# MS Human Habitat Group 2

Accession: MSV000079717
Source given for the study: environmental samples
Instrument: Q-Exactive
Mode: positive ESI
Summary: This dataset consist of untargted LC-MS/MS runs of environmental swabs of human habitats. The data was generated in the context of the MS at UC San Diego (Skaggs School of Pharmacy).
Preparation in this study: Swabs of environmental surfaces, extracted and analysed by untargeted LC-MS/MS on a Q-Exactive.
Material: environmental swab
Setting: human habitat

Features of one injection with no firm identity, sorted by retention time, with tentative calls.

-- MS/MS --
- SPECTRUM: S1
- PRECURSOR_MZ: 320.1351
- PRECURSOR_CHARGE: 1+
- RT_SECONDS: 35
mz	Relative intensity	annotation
173.128	14
157.050	18	C7H9O4+
145.051	11
142.060	9
141.055	100	C7H9O3+
127.040	9
109.029	60	C6H5O2+
97.030	11
86.098	11
85.029	35	C4H5O2+
ID: Ion formula probably C13H22NO8+. Another ion of the same compound would help confirm this.

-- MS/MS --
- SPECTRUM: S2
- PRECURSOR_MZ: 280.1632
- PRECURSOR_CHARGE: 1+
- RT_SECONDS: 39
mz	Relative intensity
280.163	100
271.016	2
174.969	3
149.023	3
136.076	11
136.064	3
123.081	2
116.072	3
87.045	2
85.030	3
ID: Not annotated.

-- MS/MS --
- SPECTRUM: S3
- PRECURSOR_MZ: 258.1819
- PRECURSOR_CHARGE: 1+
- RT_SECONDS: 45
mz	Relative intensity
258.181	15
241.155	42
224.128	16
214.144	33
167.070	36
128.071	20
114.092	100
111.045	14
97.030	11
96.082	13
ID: Losses from the precursor: NH3 to 241.155. Ranked ion formulas (unconfirmed): C12H24N3O3+ (38% of fragment height). Top candidate: [M+H]+ of C12H23N3O3. Under C12H24N3O3+: assigned ions: 241.155 C12H21N2O3+, 214.144 C11H20NO3+, 128.071 C6H10NO2+, 114.092 C6H12NO+, 111.045 C6H7O2+.

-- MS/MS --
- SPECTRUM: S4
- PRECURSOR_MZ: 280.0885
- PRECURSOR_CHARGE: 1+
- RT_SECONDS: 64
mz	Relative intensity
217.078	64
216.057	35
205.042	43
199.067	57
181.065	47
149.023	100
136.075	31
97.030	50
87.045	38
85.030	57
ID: No annotation.

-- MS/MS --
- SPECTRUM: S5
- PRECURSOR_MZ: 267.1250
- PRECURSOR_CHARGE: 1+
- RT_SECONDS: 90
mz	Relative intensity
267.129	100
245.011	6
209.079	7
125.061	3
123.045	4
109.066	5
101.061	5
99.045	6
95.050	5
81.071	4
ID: By mass alone: 99.045 C5H7O2+.

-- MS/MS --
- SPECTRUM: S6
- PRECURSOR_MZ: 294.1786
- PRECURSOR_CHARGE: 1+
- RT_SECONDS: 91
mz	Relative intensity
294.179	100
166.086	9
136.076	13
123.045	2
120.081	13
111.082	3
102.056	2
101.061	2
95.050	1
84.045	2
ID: By mass alone: 102.056 C4H8NO2+.

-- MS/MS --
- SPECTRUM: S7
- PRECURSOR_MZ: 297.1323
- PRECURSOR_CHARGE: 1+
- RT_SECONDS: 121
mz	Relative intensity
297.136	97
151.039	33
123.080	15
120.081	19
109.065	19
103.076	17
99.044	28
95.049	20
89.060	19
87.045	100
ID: By mass alone: 120.081 C8H10N+, 109.065 C7H9O+, 103.076 C5H11O2+, 99.044 C5H7O2+, 95.049 C6H7O+, 89.060 C4H9O2+, 87.045 C4H7O2+. Ranked ion formulas (unconfirmed): C15H21O6+ (75% of fragment height).

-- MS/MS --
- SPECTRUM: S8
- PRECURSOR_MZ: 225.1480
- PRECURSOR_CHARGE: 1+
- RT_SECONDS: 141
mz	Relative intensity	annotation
209.156	42
207.138	96	C13H19O2+ (H2O lost)
151.112	45	C10H15O+ (C3H6O2 lost)
149.096	73	C10H13O+ (C3H8O2 lost)
133.101	31	C10H13+ (C3H8O3 lost)
123.081	92
121.101	37	C9H13+
109.065	31	C7H9O+
107.086	39	C8H11+
99.044	100	C5H7O2+
ID: Likely formula C13H20O3 ([M+H]+, ion C13H21O3+).

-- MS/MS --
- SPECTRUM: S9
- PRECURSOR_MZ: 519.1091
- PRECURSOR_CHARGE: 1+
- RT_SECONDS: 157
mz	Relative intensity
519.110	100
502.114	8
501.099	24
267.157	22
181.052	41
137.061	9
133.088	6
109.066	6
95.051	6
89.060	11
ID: Ion formula probably C22H24NaO13+. Another ion of the same compound would help confirm this.

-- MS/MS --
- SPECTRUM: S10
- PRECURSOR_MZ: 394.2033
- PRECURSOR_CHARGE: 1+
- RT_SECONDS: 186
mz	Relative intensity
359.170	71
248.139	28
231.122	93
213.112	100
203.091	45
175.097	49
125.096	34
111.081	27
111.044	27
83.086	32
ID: By mass alone: 111.081 C7H11O+, 111.044 C6H7O2+, 83.086 C6H11+.

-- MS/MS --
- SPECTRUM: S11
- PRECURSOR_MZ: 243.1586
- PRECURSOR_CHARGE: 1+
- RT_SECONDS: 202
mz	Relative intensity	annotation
200.201	40
191.143	35
189.112	71	C9H17O4+ (C4H6 lost)
173.132	44
139.112	39	C9H15O+
133.101	75	C10H13+
125.098	100
107.086	56	C8H11+
99.044	83	C5H7O2+
97.102	85	C7H13+
ID: Likely formula C13H22O4 ([M+H]+, ion C13H23O4+).

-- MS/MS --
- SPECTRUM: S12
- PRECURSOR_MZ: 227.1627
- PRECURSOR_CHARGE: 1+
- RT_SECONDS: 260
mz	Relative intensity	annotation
163.148	81	C12H19+ (CH2O2 + H2O lost)
125.096	60
121.101	57	C9H13+
109.101	76	C8H13+
107.086	90	C8H11+
97.102	90	C7H13+
95.086	88	C7H11+
93.070	54	C7H9+
83.086	100	C6H11+
81.070	98	C6H9+
ID: Tentatively Brassylic acid, O=C(O)CCCCCCCCCCCC(=O)O or a related isomer (C13H24O4, [M+H-H2O]+).
Ranked candidates for C13H24O4 [M+H-H2O]+: Brassylic acid, O=C(O)CCCCCCCCCCCC(=O)O 0.63; none of these 0.37

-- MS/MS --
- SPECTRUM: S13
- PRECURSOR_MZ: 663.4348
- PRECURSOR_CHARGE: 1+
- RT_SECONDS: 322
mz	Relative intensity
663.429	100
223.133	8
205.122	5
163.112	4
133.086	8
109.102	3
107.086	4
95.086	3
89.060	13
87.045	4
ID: By mass alone: 109.102 C8H13+, 107.086 C8H11+, 95.086 C7H11+, 89.060 C4H9O2+, 87.045 C4H7O2+.

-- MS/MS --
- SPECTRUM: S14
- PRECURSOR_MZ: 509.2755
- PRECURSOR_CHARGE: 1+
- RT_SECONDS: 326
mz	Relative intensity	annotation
431.324	4
430.322	32
429.318	100	C22H46NaO6+ (SO3 lost)
385.292	5	C20H42NaO5+
227.200	9	C14H27O2+
133.086	4
109.101	3
95.086	4
89.060	6	C4H9O2+
81.070	3
ID: Tentatively C12-alkyl-5-ethoxy-sulfate, CCCCCCCCCCCCOCCOCCOCCOCCOCCOS(=O)(=O)O or a related isomer (C22H46O9S, [M+Na]+).
Ranked candidates for C22H46O9S [M+Na]+: C12-alkyl-5-ethoxy-sulfate, CCCCCCCCCCCCOCCOCCOCCOCCOCCOS(=O)(=O)O 0.66; none of these 0.34

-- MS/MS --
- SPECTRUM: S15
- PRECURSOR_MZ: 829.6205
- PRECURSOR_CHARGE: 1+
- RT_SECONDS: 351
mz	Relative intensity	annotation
311.285	6
310.282	40
309.278	100	C20H37O2+
173.154	36	C10H21O2+
133.086	22	C6H13O3+
117.091	25	C6H13O2+
115.112	27	C7H15O+
95.086	6	C7H11+
89.060	34	C4H9O2+
87.045	7
ID: Ion formula probably C43H89O14+. Another ion of the same compound would help confirm this.

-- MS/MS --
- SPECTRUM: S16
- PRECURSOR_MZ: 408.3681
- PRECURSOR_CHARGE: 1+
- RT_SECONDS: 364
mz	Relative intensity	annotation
392.344	11
391.341	36	C22H47O5+ (NH3 lost)
195.123	36	C8H19O5+
177.112	12
151.096	7	C6H15O4+
133.086	43
107.071	9	C4H11O3+
89.060	100
87.045	9	C4H7O2+
85.102	16	C6H13+
ID: Tentatively 2-[2-[2-(2-tetradecoxyethoxy)ethoxy]ethoxy]ethanol, CCCCCCCCCCCCCCOCCOCCOCCOCCO or a related isomer (C22H46O5, [M+NH4]+). Likely class: Organooxygen compounds.
Ranked candidates for C22H46O5 [M+NH4]+: 2-[2-[2-(2-tetradecoxyethoxy)ethoxy]ethoxy]ethanol, CCCCCCCCCCCCCCOCCOCCOCCOCCO 0.69; none of these 0.31

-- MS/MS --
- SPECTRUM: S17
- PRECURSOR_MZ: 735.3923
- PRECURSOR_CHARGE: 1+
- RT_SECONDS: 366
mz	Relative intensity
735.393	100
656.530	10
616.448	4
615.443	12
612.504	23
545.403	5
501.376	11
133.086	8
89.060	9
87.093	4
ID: By mass alone: 133.086 C6H13O3+, 89.060 C4H9O2+.

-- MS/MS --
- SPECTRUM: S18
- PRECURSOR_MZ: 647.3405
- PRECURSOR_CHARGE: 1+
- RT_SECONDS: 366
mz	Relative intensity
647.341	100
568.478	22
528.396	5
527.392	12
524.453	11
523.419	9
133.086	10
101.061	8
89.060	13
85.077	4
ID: By mass alone: 133.086 C6H13O3+, 89.060 C4H9O2+, 85.077 C4H9N2+.

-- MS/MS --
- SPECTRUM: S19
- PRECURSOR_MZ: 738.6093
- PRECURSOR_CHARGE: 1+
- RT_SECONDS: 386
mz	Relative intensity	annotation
447.346	8
233.175	6	C12H25O4+
175.135	9
146.128	8
145.122	100	C8H17O2+
117.091	16	C6H13O2+
115.076	9	C6H11O2+
99.082	4
89.061	3
87.045	11	C4H7O2+
ID: Ion formula probably C40H84NO10+. Another ion of the same compound would help confirm this.
